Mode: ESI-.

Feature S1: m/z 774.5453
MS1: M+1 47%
78.9589 270 O3P-
140.0116 165 C2H7NO4P-
196.0377 138 C5H11NO5P-
229.1958 66 C17H25-
267.2688 84 C18H35O-
283.2425 343 C21H31-
285.2581 43 C21H33-
327.2325 999 C22H31O2-
328.2362 95
329.2480 372 C22H33O2-
446.3034 106 C23H45NO5P-
462.2985 61 C23H45NO6P-
464.3139 281
774.5424 339 precursor
Best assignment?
A weak lead: PE O-40:7, C45H78NO7P, [M-H]-. Confidence 0.56. RT = 313 s Energy setting: 35.

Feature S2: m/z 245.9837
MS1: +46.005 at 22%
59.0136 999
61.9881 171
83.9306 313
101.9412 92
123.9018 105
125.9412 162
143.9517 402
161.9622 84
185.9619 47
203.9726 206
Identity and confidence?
Reads as inorganic or metal-containing ion. Confidence 0.80. RT = 137 s Energy setting: 35.

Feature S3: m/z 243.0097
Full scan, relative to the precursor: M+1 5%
59.0136 73 C2H3O2-
68.9955 630 CF3-
112.9853 999 C2F3O2-
182.9883 68 C3HF6O2- (loss of C2H4O2)
Best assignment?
Best ion formula, uncertain: C5H5F6O4-. Confidence 0.66. RT = 149 s Energy setting: 35.
Chance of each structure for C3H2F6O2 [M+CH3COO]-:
1,1,1,3,3,3-hexafluoropropane-2,2-diol, OC(O)(C(F)(F)F)C(F)(F)F 0.40
not listed 0.60

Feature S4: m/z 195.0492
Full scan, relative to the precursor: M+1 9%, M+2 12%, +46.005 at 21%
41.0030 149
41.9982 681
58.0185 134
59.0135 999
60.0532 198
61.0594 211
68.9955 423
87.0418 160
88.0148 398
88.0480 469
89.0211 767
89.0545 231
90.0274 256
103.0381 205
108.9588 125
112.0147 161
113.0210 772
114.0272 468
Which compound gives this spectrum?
Low-mass fragments fit 59.0135 C2H3O2-, 41.0030 C2HO-. RT = 109 s Energy setting: 35.

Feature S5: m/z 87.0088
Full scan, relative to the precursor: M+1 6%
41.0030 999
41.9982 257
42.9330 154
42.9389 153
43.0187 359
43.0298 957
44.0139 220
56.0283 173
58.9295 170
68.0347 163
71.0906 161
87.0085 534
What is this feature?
Composition C3H3O3-; not identified further. Some main peaks are unassigned, so the spectrum may be mixed. RT = 538 s Energy setting: 35.

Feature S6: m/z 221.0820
59.0136 88 C2H3O2-
69.0343 329 C4H5O-
71.0500 999 C4H7O-
75.0239 51
79.9573 41
100.8515 40
119.0169 61
121.0292 299 C7H5O2-
123.9015 78
134.0369 158 C8H6O2-•
178.9835 63
205.1223 55
206.1262 47
Which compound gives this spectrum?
Likely formula C12H14O4 ([M-H]-, ion C12H13O4-). Confidence 0.89. The spectrum may be mixed. RT = 133 s Energy setting: 35.
Chance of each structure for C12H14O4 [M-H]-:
Monobutyl phthalate, CCCCOC(=O)c1ccccc1C(=O)O 0.15
Diethyl phthalate, CCOC(=O)c1ccccc1C(=O)OCC 0.04
not listed 0.81

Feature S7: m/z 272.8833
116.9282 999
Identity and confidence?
Reads as inorganic or metal-containing ion. A better scan would help confirm this. Confidence 0.78. RT = 579 s Energy setting: 35.

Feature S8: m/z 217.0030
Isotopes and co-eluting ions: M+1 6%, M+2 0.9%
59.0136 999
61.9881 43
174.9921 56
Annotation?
Ranked ion formulas (unconfirmed): C4H11O6P2- (score 0.16, explains 77%). Low-mass fragments fit 59.0136 C2H3O2-. RT = 505 s Energy setting: 35.

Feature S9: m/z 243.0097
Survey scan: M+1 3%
59.0136 70 C2H3O2-
68.9955 620 CF3-
112.9853 999 C2F3O2-
182.9881 72 C3HF6O2- (loss of C2H4O2)
Which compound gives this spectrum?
Best ion formula, uncertain: C5H5F6O4-. Confidence 0.66. RT = 236 s Energy setting: 35.
Chance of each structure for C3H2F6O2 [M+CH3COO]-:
1,1,1,3,3,3-hexafluoropropane-2,2-diol, OC(O)(C(F)(F)F)C(F)(F)F 0.55
not listed 0.45

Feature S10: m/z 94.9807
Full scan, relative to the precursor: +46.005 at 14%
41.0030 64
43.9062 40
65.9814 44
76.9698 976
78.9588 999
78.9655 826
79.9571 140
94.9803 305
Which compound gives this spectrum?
Best ion formula, uncertain: CH3O3S-. May be an in-source fragment. Some main peaks are unassigned, so the spectrum may be mixed. RT = 506 s Energy setting: 35.

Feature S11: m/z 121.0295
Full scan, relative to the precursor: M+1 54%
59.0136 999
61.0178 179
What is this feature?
No annotation. RT = 264 s Energy setting: 35.

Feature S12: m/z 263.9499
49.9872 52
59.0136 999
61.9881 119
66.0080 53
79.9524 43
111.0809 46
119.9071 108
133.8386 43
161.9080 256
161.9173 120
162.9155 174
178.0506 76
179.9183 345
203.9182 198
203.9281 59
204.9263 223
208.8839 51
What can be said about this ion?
Reads as inorganic or metal-containing ion. Confidence 0.80. The spectrum may be mixed. RT = 27 s Energy setting: 35.

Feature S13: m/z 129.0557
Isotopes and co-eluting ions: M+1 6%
41.0029 851 C2HO- (loss of C4H8O2)
41.9703 201
41.9982 842
43.0186 248 C2H3O- (loss of C4H6O2)
44.9979 265 CHO2- (loss of C5H8O)
55.0188 237 C3H3O- (loss of C3H6O2)
57.0343 999 C3H5O- (loss of C3H4O2)
58.0815 189
59.0136 625 C2H3O2- (loss of C4H6O)
65.0342 199
68.9981 360 C3HO2- (loss of C3H8O)
71.0137 250 C3H3O2- (loss of C3H6O)
72.9928 554 C2HO3- (loss of C4H8)
73.0292 319 C3H5O2- (loss of C3H4O)
85.0295 415 C4H5O2- (loss of C2H4O)
87.0085 547 C3H3O3- (loss of C3H6)
111.0450 205 C6H7O2- (loss of H2O)
129.0555 452 precursor
What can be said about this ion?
Best ion formula, uncertain: C6H9O3-. The call may need more than this one scan. Confidence 0.84. RT = 477 s Energy setting: 35.

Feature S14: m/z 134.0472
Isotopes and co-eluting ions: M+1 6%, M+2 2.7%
41.0142 33
65.0142 120 C3HN2- (loss of C2H3N3)
68.0252 47
79.9572 34
80.9649 145
92.0251 371 C4H2N3- (loss of CH2N2)
92.0503 260
107.0360 805 C4H3N4- (loss of HCN)
134.0469 999 precursor
Which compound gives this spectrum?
[M-H]- of C5H5N5; probably Adenine, Nc1nc[nH]c2ncnc1-2 or a near isomer. Confidence 0.72. RT = 330 s Energy setting: 35.
Chance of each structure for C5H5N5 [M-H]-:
Adenine, Nc1nc[nH]c2ncnc1-2 0.46
not listed 0.54

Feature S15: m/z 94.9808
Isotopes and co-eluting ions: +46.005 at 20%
40.0190 42
67.0299 131
76.9698 908 CHO2S- (loss of H2O)
79.9571 999
94.9805 956 precursor
Annotation?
Best ion formula, uncertain: CH3O3S-. May be an in-source fragment. Confidence 0.83. RT = 410 s Energy setting: 35.

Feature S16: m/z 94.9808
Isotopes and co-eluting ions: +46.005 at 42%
40.0189 79
67.0299 418
76.9698 749 CHO2S- (loss of H2O)
79.9571 999
94.9805 982 precursor
Best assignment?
Best ion formula, uncertain: CH3O3S-. May be an in-source fragment. Confidence 0.89. RT = 324 s Energy setting: 35.

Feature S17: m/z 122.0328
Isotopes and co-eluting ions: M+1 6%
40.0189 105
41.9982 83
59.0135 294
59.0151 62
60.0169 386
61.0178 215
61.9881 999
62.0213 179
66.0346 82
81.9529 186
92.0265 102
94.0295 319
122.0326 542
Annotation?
Best ion formula, uncertain: C7H5O2-. What was isolated is the M+1 isotope of that ion. RT = 218 s Energy setting: 35.

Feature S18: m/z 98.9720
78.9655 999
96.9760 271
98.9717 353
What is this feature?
Reads as inorganic or metal-containing ion. Confidence 0.80. RT = 584 s Energy setting: 35.

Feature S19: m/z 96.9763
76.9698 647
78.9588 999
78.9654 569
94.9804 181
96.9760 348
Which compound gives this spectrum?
Reads as inorganic or metal-containing ion. Confidence 0.80. The spectrum may be mixed. RT = 566 s Energy setting: 35.

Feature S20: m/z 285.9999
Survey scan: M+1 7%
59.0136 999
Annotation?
Ranked ion formulas (unconfirmed): C5H10N3O7P2- (score 0.16, explains 73%); C6H10ClN3O6P- (score 0.11, explains 73%). Low-mass fragments fit 59.0136 C2H3O2-. RT = 229 s Energy setting: 35.

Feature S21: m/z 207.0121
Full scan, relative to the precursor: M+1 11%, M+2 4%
59.0136 42 C2H3O2-
79.9571 999
80.9649 80 HO3S-
143.0499 587 C10H7O- (loss of O2S)
207.0117 434 precursor
What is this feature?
[M-H]- of C10H8O3S; best candidate, uncertain: 2-Naphthalenesulfonic acid, O=S(=O)(O)c1ccc2ccccc2c1. Confidence 0.58. RT = 99 s Energy setting: 35.
Chance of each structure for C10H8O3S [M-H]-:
2-Naphthalenesulfonic acid, O=S(=O)(O)c1ccc2ccccc2c1 0.58
1-naphthalenesulfonate, O=S(=O)(O)c1cccc2ccccc12 0.20
not listed 0.22

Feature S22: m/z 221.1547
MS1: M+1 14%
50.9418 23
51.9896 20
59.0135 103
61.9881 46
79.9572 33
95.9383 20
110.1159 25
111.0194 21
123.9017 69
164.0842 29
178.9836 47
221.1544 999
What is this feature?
Composition C14H21O2-; not identified further. RT = 51 s Energy setting: 35.

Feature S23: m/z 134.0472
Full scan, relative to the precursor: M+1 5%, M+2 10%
65.0143 64 C3HN2- (loss of C2H3N3)
68.0251 52
72.8790 35
80.9649 277
92.0252 307 C4H2N3- (loss of CH2N2)
107.0360 730 C4H3N4- (loss of HCN)
134.0469 999 precursor
Which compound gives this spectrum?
[M-H]- of C5H5N5; probably Adenine, Nc1nc[nH]c2ncnc1-2 or a near isomer. Confidence 0.73. RT = 253 s Energy setting: 35.
Chance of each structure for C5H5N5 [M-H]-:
Adenine, Nc1nc[nH]c2ncnc1-2 0.46
not listed 0.54

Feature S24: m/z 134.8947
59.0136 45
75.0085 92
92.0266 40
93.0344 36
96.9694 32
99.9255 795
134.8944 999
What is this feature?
No confident match or formula. RT = 573 s Energy setting: 35.

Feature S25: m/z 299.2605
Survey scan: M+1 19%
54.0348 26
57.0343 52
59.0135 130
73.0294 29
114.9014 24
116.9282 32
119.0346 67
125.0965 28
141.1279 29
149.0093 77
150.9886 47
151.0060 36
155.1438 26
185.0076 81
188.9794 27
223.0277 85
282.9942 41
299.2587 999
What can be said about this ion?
Best ion formula, uncertain: C18H35O3-. A better scan would help confirm this. RT = 90 s Energy setting: 35.

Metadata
Sample origin: Homo sapiens
Mass spectrometer: Thermo Orbitrap Fusion Lumos Tribrid
Preparation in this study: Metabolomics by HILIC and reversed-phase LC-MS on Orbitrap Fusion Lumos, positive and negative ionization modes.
Material: CAR-T cells
Method: HILIC negative mode
Health: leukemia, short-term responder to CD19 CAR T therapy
Treatment: untreated control
Study: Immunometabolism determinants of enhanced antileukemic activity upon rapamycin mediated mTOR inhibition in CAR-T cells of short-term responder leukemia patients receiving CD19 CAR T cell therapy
